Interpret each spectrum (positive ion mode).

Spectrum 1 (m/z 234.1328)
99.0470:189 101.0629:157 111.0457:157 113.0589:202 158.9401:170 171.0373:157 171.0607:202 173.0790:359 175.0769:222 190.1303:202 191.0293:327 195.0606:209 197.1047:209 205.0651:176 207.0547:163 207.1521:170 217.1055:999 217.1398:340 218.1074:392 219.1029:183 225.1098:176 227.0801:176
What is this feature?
Best ion formula, uncertain: C10H20NO5+. Much of the strong signal is not assigned to this ion. RT = 1.1 min

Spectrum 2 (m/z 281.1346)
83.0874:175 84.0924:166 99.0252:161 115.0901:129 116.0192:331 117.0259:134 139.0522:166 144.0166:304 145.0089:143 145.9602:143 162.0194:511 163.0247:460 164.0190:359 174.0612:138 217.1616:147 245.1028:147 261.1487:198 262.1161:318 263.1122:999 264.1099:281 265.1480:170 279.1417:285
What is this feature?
Neutral losses: NH3 to 264.1099. Low-mass fragments fit 83.0874 C6H11+. RT = 2.1 min

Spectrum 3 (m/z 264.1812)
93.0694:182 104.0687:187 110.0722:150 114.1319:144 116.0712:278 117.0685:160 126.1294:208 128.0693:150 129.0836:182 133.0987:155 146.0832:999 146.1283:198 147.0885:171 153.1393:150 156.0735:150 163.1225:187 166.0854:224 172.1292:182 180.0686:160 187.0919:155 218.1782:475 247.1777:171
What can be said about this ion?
Neutral losses: CH2O2 to 218.1782. Low-mass fragments fit 153.1393 C9H17N2+, 146.1283 C6H16N3O+, 126.1294 C8H16N+, 116.0712 C5H10NO2+, 104.0687 C4H10NO2+. RT = 2.2 min

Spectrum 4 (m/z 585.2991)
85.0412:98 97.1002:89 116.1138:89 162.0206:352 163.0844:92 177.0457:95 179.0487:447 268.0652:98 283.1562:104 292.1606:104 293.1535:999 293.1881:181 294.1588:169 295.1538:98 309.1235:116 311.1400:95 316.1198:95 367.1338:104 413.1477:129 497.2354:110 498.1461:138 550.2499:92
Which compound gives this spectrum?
The ion at 293.1535 would be the monomer if this is a proton-bound dimer. Low-mass fragments fit 97.1002 C7H13+, 85.0412 C3H5N2O+. RT = 2.2 min

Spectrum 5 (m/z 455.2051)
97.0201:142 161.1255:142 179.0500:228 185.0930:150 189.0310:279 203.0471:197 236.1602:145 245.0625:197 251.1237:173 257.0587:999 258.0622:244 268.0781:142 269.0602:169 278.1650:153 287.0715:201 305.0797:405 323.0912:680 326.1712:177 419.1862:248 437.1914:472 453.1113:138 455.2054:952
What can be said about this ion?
Neutral losses: 2 H2O to 419.1862. RT = 2.3 min

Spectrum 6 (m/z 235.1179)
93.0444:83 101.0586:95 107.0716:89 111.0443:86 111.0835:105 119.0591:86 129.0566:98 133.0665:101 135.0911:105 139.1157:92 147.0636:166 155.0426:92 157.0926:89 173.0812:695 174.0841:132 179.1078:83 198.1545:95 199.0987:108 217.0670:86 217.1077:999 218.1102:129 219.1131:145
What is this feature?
Best ion formula, uncertain: C11H15N4O2+. RT = 2.3 min.
Peak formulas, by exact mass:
- m/z 217.1077 C11H13N4O+ (loss of H2O)
- m/z 199.0987 C11H11N4+ (loss of 2 H2O)
- m/z 173.0812 C9H9N4+ (loss of C2H6O2)
- m/z 135.0911 C8H11N2+
- m/z 133.0665 C9H9O+
- m/z 119.0591 C7H7N2+
- m/z 111.0443 C6H7O2+
- m/z 101.0586 C5H9O2+
- m/z 93.0444 C5H5N2+

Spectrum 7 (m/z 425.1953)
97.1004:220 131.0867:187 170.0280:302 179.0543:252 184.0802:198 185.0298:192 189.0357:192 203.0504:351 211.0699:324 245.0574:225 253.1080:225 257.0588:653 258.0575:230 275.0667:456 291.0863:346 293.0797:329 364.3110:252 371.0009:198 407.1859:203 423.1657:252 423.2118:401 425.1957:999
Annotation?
Neutral losses: H2O to 407.1859. Low-mass fragments fit 97.1004 C7H13+. RT = 2.3 min

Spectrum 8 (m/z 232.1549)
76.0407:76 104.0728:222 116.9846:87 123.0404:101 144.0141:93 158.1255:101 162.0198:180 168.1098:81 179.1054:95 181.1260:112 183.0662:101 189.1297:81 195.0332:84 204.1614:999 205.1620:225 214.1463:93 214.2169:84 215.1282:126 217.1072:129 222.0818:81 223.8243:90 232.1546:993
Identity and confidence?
Best ion formula, uncertain: C11H22NO4+. RT = 2.4 min

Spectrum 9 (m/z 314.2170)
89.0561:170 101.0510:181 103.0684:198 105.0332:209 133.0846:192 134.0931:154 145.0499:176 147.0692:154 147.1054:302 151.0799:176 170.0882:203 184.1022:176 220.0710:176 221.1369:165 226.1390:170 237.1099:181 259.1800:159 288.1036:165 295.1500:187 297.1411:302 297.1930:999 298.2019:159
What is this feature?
Best ion formula, uncertain: C13H32NO7+. The call may need more than this one scan. RT = 2.5 min

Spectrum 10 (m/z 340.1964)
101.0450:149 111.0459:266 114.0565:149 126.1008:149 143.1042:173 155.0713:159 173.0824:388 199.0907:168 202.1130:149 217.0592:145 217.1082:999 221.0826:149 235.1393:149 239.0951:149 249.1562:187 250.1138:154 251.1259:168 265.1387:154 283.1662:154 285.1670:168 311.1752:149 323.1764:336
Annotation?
Low-mass fragments fit 114.0565 C5H8NO2+, 111.0459 C6H7O2+. RT = 2.7 min

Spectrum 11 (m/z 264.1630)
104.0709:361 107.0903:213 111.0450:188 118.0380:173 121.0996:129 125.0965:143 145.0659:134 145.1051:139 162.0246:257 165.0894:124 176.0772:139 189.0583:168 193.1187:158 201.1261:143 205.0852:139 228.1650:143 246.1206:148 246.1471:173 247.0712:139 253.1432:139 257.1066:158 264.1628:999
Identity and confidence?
Low-mass fragments fit 104.0709 C4H10NO2+. RT = 2.9 min

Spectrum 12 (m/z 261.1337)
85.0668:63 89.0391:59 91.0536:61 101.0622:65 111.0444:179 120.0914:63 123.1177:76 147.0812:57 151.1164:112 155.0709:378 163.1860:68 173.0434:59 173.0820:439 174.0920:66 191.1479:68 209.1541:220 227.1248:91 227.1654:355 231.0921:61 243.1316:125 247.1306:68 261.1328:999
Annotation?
Low-mass fragments fit 123.1177 C9H15+. RT = 3.0 min

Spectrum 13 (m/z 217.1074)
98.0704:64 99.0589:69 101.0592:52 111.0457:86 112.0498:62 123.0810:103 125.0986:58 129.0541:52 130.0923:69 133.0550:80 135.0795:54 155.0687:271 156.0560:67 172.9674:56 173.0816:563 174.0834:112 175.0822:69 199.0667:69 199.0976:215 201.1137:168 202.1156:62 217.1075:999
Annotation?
Best ion formula, uncertain: C10H17O5+. May be an in-source fragment. RT = 3.3 min.
Peak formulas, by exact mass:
- m/z 217.1075 C10H17O5+ precursor
- m/z 199.0976 C10H15O4+ (loss of H2O)
- m/z 173.0816 C8H13O4+ (loss of C2H4O)
- m/z 155.0687 C8H11O3+ (loss of C2H6O2)
- m/z 135.0795 C9H11O+ (loss of CH6O4)
- m/z 129.0541 C6H9O3+ (loss of C4H8O2)
- m/z 123.0810 C8H11O+ (loss of C2H6O4)
- m/z 111.0457 C6H7O2+
- m/z 101.0592 C5H9O2+

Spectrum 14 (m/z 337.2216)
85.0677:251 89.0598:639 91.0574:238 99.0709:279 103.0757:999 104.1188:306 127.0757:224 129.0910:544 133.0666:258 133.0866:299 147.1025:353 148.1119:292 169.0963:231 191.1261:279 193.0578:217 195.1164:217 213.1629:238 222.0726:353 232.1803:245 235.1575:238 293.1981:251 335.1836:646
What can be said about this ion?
Low-mass fragments fit 104.1188 C4H14N3+, 89.0598 C4H9O2+. Often a marker: 89.0598 (polyethylene glycol unit); isomers are possible. RT = 3.4 min

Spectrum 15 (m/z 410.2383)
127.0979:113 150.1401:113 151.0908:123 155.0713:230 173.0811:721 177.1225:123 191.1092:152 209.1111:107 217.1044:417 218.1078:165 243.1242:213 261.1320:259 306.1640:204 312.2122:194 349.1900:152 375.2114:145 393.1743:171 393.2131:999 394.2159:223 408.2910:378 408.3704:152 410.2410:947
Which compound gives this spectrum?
Neutral losses: NH3 to 393.2131. RT = 3.4 min

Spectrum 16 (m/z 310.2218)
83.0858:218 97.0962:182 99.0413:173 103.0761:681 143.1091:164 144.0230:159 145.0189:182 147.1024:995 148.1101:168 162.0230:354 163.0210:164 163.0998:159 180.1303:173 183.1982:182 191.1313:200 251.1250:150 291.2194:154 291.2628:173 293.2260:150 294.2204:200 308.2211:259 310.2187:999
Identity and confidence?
Low-mass fragments fit 83.0858 C6H11+. RT = 3.7 min

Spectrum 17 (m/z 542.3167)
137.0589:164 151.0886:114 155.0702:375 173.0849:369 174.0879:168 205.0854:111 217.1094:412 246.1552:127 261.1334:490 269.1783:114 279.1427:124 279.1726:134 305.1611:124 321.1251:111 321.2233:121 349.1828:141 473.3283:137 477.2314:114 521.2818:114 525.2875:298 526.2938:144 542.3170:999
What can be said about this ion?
Best ion formula, uncertain: C24H48NO12+. RT = 3.7 min.
Peak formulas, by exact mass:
- m/z 542.3170 C24H48NO12+ precursor
- m/z 525.2875 C24H45O12+ (loss of NH3)
- m/z 349.1828 C16H29O8+
- m/z 305.1611 C14H25O7+
- m/z 279.1726 C20H23O+
- m/z 279.1427 C12H23O7+
- m/z 261.1334 C12H21O6+
- m/z 205.0854 C12H13O3+
- m/z 155.0702 C8H11O3+
- m/z 137.0589 C8H9O2+

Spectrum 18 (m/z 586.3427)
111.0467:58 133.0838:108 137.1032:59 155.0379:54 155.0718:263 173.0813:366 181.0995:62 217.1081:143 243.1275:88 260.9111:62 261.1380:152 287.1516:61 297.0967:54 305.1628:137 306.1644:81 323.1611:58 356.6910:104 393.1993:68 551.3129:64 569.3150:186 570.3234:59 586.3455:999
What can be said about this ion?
Best ion formula, uncertain: C26H52NO13+. RT = 3.8 min.
Peak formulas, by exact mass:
- m/z 586.3455 C26H52NO13+ precursor
- m/z 569.3150 C26H49O13+ (loss of NH3)
- m/z 551.3129 C26H47O12+ (loss of H2O + NH3)
- m/z 297.0967 C14H17O7+
- m/z 217.1081 C10H17O5+
- m/z 181.0995 C14H13+
- m/z 173.0813 C8H13O4+
- m/z 155.0718 C8H11O3+
Structure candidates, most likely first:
- NCCOCCOCCOCCOCCOCCOCCOCCOCCOCCOC(=O)CCCCC(=O)O as [M+H]+, p=0.09
- C=COCCOCCOCCOCCOCCOCCOCCOCCOCCOC(=O)CCCCC(=O)O as [M+NH4]+, p=0.04
- other, p=0.87

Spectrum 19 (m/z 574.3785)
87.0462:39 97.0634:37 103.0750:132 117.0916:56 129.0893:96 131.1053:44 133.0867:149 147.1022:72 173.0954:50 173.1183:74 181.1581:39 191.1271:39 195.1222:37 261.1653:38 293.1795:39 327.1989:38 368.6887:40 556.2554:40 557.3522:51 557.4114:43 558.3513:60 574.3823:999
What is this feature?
Neutral losses: NH3 to 557.3522. Candidate ion formulas, none certain: C26H56NO12+ (score 0.22, explains 83%); C32H52N3O6+ (score 0.14, explains 83%). RT = 3.8 min

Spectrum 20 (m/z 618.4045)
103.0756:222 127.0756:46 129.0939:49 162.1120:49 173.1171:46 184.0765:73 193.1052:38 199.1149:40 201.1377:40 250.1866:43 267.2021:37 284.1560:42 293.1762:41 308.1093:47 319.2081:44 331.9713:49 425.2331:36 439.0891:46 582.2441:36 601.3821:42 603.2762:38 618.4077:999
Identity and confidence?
Neutral losses: NH3 to 601.3821. RT = 3.8 min

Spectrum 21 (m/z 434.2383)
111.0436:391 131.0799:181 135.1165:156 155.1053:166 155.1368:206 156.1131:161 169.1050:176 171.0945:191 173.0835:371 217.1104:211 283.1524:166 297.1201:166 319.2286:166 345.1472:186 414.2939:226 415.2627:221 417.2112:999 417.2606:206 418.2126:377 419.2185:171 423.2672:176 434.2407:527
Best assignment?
Neutral losses: NH3 to 417.2112. Low-mass fragments fit 131.0799 C5H11N2O2+. Candidate ion formulas, none certain: C19H37N3O6P+ (score 0.19, explains 72%). RT = 4.6 min

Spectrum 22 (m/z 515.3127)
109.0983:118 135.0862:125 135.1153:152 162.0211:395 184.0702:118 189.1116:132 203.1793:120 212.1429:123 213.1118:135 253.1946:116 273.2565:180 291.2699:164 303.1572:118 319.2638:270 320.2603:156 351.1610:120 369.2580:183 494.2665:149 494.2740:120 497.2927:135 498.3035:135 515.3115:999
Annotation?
Neutral losses: C6H10O4 to 369.2580. RT = 5.1 min

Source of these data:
Sample origin: Homo sapiens
MS platform: maXis
Clinical group: healthy
Material: skin swab, armpit
Time: Week 10
Method: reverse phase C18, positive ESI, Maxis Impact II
Dataset: Lululemon clothes study
